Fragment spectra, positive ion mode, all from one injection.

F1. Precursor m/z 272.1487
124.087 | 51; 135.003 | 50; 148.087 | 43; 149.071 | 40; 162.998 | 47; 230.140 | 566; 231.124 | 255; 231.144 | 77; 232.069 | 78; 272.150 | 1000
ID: Ion formula probably C14H18N5O+. This ion alone may not settle the call. (p = 0.54). RT = 7.6 min

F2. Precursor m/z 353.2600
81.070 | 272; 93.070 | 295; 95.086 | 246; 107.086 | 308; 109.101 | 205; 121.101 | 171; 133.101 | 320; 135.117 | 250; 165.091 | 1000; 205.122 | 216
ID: Formula candidates: C21H38O2P+ (score 0.13, explains 96%). Low-mass fragments fit 133.101 C10H13+, 107.086 C8H11+, 93.070 C7H9+. RT = 5.1 min

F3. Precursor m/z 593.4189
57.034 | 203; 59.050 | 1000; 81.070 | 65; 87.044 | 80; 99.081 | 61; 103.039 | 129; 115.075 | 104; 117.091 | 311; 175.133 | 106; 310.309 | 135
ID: Low-mass fragments fit 103.039 C4H7O3+, 59.050 C3H7O+, 57.034 C3H5O+. RT = 5.5 min

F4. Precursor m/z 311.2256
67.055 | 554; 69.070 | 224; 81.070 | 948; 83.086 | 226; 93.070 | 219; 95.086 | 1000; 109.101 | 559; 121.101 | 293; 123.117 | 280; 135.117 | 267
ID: Low-mass fragments fit 109.101 C8H13+, 95.086 C7H11+, 81.070 C6H9+. RT = 5.2 min

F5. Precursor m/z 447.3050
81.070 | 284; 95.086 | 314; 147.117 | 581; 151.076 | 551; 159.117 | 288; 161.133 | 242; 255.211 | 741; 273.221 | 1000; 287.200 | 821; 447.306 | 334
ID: Formula candidates: C22H43N2O7+ (score 0.45, explains 100%). Low-mass fragments fit 159.117 C12H15+, 147.117 C11H15+, 95.086 C7H11+. RT = 5.3 min

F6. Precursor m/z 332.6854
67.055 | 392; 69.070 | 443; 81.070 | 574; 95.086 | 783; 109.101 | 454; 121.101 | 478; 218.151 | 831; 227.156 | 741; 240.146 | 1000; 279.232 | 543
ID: Low-mass fragments fit 109.101 C8H13+, 95.086 C7H11+, 81.070 C6H9+. RT = 4.9 min

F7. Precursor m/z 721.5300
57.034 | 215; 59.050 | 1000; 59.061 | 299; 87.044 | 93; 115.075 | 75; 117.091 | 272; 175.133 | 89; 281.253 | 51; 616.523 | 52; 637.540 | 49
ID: Low-mass fragments fit 59.061 C2H7N2+, 59.050 C3H7O+, 57.034 C3H5O+. RT = 7.5 min

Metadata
Species: Mus musculus
Acquired on: Q Exactive
Preparation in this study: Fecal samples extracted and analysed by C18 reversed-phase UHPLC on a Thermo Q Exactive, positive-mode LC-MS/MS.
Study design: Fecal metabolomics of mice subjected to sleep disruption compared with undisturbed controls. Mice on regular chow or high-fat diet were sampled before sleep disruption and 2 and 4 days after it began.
Sample metadata: latitude and longitude as deposited: 42.06 N, 87.67 W; material: feces; treatment: control (no sleep disruption); time: day 4 of sleep disruption; strain: C57BL/6N; method: C18 RP UHPLC, Q Exactive, positive mode; medium: regular chow diet
Dataset: ONR MouseStudy
